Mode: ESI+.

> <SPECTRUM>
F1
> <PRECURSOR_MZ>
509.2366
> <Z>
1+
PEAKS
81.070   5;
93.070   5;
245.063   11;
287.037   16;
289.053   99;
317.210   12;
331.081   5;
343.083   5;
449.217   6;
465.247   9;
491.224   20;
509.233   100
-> Small ions: 93.070 C7H9+, 81.070 C6H9+. Formula candidates: C28H31F2N4O3+ (89% of fragment height). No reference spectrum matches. RT = 10.4 min

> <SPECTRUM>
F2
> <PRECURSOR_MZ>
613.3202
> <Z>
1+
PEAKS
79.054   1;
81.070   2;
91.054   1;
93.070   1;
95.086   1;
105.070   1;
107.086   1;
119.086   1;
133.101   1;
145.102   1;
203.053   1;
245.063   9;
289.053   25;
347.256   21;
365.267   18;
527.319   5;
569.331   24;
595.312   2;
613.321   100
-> C29H50NaO12+; most likely C29H50O12 as [M+Na]+. No structure assigned. (p = 0.79). RT = 10.4 min.
Peak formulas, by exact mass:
  m/z 79.054 C6H7+
  m/z 81.070 C6H9+
  m/z 91.054 C7H7+
  m/z 93.070 C7H9+
  m/z 95.086 C7H11+
  m/z 105.070 C8H9+
  m/z 107.086 C8H11+
  m/z 119.086 C9H11+
  m/z 133.101 C10H13+
  m/z 145.102 C11H13+
  m/z 203.053 C6H12NaO6+
  m/z 245.063 C8H14NaO7+
  m/z 289.053 C9H14NaO9+
  m/z 347.256 C20H36NaO3+
  m/z 365.267 C20H38NaO4+
  m/z 527.319 C26H48NaO9+ (loss of C3H2O3)
  m/z 569.331 C28H50NaO10+ (loss of CO2)
  m/z 595.312 C29H48NaO11+ (loss of H2O)
  m/z 613.321 C29H50NaO12+ (precursor)

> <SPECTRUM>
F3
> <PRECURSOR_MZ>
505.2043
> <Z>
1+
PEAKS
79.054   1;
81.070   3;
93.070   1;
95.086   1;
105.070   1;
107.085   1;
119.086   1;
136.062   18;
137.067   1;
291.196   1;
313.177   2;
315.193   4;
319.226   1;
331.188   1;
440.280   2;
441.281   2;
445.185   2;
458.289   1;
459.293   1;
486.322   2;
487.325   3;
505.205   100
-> Ion formula probably C24H34NaO10+. RT = 10.4 min

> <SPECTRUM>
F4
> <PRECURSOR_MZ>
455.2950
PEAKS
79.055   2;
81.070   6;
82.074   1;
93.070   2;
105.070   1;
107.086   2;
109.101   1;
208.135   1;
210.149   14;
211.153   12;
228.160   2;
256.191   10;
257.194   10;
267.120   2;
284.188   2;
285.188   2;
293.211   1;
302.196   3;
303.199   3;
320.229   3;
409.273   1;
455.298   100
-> Small ions: 109.101 C8H13+, 107.086 C8H11+, 105.070 C8H9+, 93.070 C7H9+, 81.070 C6H9+, 79.055 C6H7+. No confident formula. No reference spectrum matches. RT = 10.5 min

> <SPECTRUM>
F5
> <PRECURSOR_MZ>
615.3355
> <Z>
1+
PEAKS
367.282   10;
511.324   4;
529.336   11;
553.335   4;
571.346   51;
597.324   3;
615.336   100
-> C29H52NaO12+; most likely C29H52O12 as [M+Na]+. No structure assigned. (p = 0.87). RT = 10.6 min.
Peak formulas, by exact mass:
  m/z 367.282 C20H40NaO4+
  m/z 511.324 C26H48NaO8+
  m/z 529.336 C26H50NaO9+ (loss of C3H2O3)
  m/z 553.335 C28H50NaO9+ (loss of CH2O3)
  m/z 571.346 C28H52NaO10+ (loss of CO2)
  m/z 597.324 C29H50NaO11+ (loss of H2O)
  m/z 615.336 C29H52NaO12+ (precursor)

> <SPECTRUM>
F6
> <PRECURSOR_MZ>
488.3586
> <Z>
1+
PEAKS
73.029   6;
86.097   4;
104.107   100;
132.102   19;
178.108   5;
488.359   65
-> Likely CCCCCCC=CCCCCCCCC(=O)OCC(O)COC(OCC[N+](C)(C)C)C(=O)[O-] or a close isomer (C26H49NO7, [M+H]+). (p = 0.77). RT = 10.6 min.
Peak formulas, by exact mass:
  m/z 73.029 C3H5O2+
  m/z 86.097 C5H12N+
  m/z 104.107 C5H14NO+
  m/z 132.102 C6H14NO2+
  m/z 178.108 C7H16NO4+
  m/z 488.359 C26H50NO7+ (precursor)
Structure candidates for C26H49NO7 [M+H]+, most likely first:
  CCCCCCC=CCCCCCCCC(=O)OCC(O)COC(OCC[N+](C)(C)C)C(=O)[O-], p=0.77
  other, p=0.23

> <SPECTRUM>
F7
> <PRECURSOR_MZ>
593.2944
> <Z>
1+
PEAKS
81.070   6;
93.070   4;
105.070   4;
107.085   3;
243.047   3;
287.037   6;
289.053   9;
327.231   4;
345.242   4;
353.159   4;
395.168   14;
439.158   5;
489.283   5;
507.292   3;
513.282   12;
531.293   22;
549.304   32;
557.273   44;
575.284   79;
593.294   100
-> C29H46NaO11+; most likely C29H46O11 as [M+Na]+. No structure assigned. Class: Prenol lipids. (p = 0.86). RT = 10.7 min.
Peak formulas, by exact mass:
  m/z 81.070 C6H9+
  m/z 93.070 C7H9+
  m/z 105.070 C8H9+
  m/z 107.085 C8H11+
  m/z 243.047 C8H12NaO7+
  m/z 287.037 C9H12NaO9+
  m/z 289.053 C9H14NaO9+
  m/z 327.231 C20H32NaO2+
  m/z 395.168 C18H28NaO8+
  m/z 439.158 C19H28NaO10+
  m/z 489.283 C26H42NaO7+
  m/z 507.292 C26H44NaO8+ (loss of C3H2O3)
  m/z 513.282 C28H42NaO7+ (loss of CH4O4)
  m/z 531.293 C28H44NaO8+ (loss of CH2O3)
  m/z 549.304 C28H46NaO9+ (loss of CO2)
  m/z 575.284 C29H44NaO10+ (loss of H2O)
  m/z 593.294 C29H46NaO11+ (precursor)

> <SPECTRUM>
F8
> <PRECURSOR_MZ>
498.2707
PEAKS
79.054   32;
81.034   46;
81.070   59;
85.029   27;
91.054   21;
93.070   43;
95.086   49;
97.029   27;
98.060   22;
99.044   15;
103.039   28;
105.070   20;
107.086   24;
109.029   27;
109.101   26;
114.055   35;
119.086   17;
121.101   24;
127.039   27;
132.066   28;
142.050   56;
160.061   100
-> Ion formula probably C25H40NO9+. (p = 0.86). RT = 11.0 min.
Peak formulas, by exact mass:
  m/z 79.054 C6H7+
  m/z 81.034 C5H5O+
  m/z 81.070 C6H9+
  m/z 85.029 C4H5O2+
  m/z 91.054 C7H7+
  m/z 93.070 C7H9+
  m/z 95.086 C7H11+
  m/z 97.029 C5H5O2+
  m/z 98.060 C5H8NO+
  m/z 99.044 C5H7O2+
  m/z 103.039 C4H7O3+
  m/z 105.070 C8H9+
  m/z 107.086 C8H11+
  m/z 109.029 C6H5O2+
  m/z 109.101 C8H13+
  m/z 114.055 C5H8NO2+
  m/z 119.086 C9H11+
  m/z 121.101 C9H13+
  m/z 127.039 C6H7O3+
  m/z 132.066 C5H10NO3+
  m/z 142.050 C6H8NO3+
  m/z 160.061 C6H10NO4+

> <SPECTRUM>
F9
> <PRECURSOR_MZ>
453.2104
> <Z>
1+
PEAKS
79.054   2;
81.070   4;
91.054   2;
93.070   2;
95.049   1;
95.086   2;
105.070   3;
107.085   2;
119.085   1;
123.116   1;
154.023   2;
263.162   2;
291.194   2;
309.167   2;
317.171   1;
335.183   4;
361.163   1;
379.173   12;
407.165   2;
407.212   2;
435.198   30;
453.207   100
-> Formula candidates: C21H34NaO9+ (92% of fragment height); C25H27F2N4O2+ (92% of fragment height). Top candidate: [M+Na]+ of C21H34O9. Assuming C21H34NaO9+: peaks explained: 435.198 C21H32NaO8+, 379.173 C18H28NaO7+, 361.163 C18H26NaO6+, 335.183 C17H28NaO5+, 317.171 C17H26NaO4+, 309.167 C15H26NaO5+, 291.194 C16H28NaO3+, 263.162 C14H24NaO3+, 123.116 C9H15+, 119.085 C9H11+, 107.085 C8H11+, 105.070 C8H9+, 95.086 C7H11+, 95.049 C6H7O+, 93.070 C7H9+, 91.054 C7H7+, 81.070 C6H9+, 79.054 C6H7+. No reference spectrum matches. RT = 11.0 min

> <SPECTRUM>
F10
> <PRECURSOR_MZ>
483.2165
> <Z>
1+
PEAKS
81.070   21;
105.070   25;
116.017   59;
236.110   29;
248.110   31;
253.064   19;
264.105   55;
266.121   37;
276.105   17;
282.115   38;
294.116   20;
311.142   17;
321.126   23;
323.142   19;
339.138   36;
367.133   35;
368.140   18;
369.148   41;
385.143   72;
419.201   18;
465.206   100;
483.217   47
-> C23H35N2O7S+; most likely C23H34N2O7S as [M+H]+. No structure assigned. This scan alone may not settle the call. (p = 0.70). RT = 11.1 min.
Peak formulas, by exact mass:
  m/z 81.070 C6H9+
  m/z 105.070 C8H9+
  m/z 116.017 C4H6NOS+
  m/z 236.110 C13H18NOS+
  m/z 248.110 C14H18NOS+
  m/z 264.105 C14H18NO2S+
  m/z 266.121 C14H20NO2S+
  m/z 276.105 C15H18NO2S+
  m/z 282.115 C14H20NO3S+
  m/z 294.116 C15H20NO3S+
  m/z 311.142 C15H23N2O3S+
  m/z 321.126 C16H21N2O3S+
  m/z 323.142 C16H23N2O3S+
  m/z 339.138 C16H23N2O4S+
  m/z 367.133 C17H23N2O5S+
  m/z 368.140 C17H24N2O5S+•
  m/z 369.148 C17H25N2O5S+
  m/z 385.143 C17H25N2O6S+ (loss of C6H10O)
  m/z 419.201 C22H31N2O4S+ (loss of CH2O2 + H2O)
  m/z 465.206 C23H33N2O6S+ (loss of H2O)
  m/z 483.217 C23H35N2O7S+ (precursor)

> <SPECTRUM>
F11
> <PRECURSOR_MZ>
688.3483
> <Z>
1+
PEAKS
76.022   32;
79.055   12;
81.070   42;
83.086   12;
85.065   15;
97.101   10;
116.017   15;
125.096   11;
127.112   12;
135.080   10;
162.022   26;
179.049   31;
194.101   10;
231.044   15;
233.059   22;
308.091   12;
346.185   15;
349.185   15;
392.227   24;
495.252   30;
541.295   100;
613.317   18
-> C32H54N3O11S+; most likely C32H53N3O11S as [M+H]+. No structure assigned. Class: Carboxylic acids and derivatives. (p = 0.78). RT = 11.2 min.
Peak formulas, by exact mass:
  m/z 76.022 C2H6NS+
  m/z 79.055 C6H7+
  m/z 81.070 C6H9+
  m/z 83.086 C6H11+
  m/z 85.065 C5H9O+
  m/z 97.101 C7H13+
  m/z 116.017 C4H6NOS+
  m/z 125.096 C8H13O+
  m/z 127.112 C8H15O+
  m/z 135.080 C9H11O+
  m/z 162.022 C5H8NO3S+
  m/z 194.101 C11H16NS+
  m/z 346.185 C20H28NO2S+
  m/z 495.252 C25H39N2O6S+
  m/z 541.295 C27H45N2O7S+
  m/z 613.317 C30H49N2O9S+ (loss of C2H5NO2)

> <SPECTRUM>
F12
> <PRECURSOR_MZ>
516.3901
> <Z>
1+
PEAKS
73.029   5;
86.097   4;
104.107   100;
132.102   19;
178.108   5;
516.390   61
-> [M+H]+ of C28H53NO7; a weak lead is LDGCC 18:1, CCCCCCCCC=CCCCCCCCC(=O)OCC(O)COC(OCC[N+](C)(C)C)C(=O)[O-] or something close to it. (p = 0.63). RT = 11.2 min.
Peak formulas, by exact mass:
  m/z 73.029 C3H5O2+
  m/z 86.097 C5H12N+
  m/z 104.107 C5H14NO+
  m/z 132.102 C6H14NO2+
  m/z 178.108 C7H16NO4+
  m/z 516.390 C28H54NO7+ (precursor)
Structure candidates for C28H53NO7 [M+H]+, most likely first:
  LDGCC 18:1, CCCCCCCCC=CCCCCCCCC(=O)OCC(O)COC(OCC[N+](C)(C)C)C(=O)[O-], p=0.63
  other, p=0.37

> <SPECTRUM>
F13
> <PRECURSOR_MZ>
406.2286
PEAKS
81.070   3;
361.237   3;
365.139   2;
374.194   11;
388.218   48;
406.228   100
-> Precursor loses H2O to 388.218. Small ions: 81.070 C6H9+. No confident formula. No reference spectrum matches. RT = 11.4 min

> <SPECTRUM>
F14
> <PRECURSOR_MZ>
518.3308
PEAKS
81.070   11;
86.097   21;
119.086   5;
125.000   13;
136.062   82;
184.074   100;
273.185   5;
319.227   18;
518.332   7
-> Small ions: 136.062 C5H6N5+, 86.097 C5H12N+, 81.070 C6H9+. Possible markers: 136.062 (protonated adenine). No confident formula. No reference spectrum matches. RT = 11.4 min

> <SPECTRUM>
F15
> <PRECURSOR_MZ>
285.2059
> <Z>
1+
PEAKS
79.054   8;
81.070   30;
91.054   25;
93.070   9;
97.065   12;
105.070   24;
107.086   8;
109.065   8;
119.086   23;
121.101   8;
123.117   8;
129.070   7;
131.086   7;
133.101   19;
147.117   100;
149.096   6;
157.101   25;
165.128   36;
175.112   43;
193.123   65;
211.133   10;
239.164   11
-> C16H29O4+; most likely C16H28O4 as [M+H]+. No structure assigned. (p = 0.80). RT = 11.6 min.
Peak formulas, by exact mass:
  m/z 79.054 C6H7+
  m/z 81.070 C6H9+
  m/z 91.054 C7H7+
  m/z 93.070 C7H9+
  m/z 97.065 C6H9O+
  m/z 105.070 C8H9+
  m/z 107.086 C8H11+
  m/z 109.065 C7H9O+
  m/z 119.086 C9H11+
  m/z 121.101 C9H13+
  m/z 123.117 C9H15+
  m/z 129.070 C10H9+
  m/z 131.086 C10H11+
  m/z 133.101 C10H13+
  m/z 147.117 C11H15+
  m/z 149.096 C10H13O+
  m/z 165.128 C11H17O+
  m/z 211.133 C12H19O3+ (loss of C4H10O)
  m/z 239.164 C14H23O3+ (loss of C2H6O)
Structure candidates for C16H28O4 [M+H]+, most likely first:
  CCOC(=O)C=CCCCCCCCCC(=O)OCC (in silico), p=0.15
  diethyl 6-methylideneundecanedioate, C=C(CCCCC(=O)OCC)CCCCC(=O)OCC, p=0.08
  other, p=0.77

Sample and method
Study organism: Solanum lycopersicum
MS platform: Q Exactive
Study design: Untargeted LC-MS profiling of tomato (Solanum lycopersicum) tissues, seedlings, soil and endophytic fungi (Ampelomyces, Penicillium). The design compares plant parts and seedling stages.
Extract: methanol-water (1:1)
Method: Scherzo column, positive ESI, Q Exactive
Dataset: Tomato Endophyte Positive Mode
Accession: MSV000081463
